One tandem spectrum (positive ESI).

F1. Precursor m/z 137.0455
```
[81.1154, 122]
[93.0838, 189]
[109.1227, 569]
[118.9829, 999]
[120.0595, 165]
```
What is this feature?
Ion formula probably C5H5N4O+. A better scan would help confirm this. Much of the strong signal is not assigned to this ion. Elutes at 225 s.

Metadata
Acquired on: LTQ Orbitrap Velos (Thermo Scientific)
Preparation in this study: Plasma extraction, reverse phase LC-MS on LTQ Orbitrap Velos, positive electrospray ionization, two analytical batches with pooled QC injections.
Run type: pooled QC
Study: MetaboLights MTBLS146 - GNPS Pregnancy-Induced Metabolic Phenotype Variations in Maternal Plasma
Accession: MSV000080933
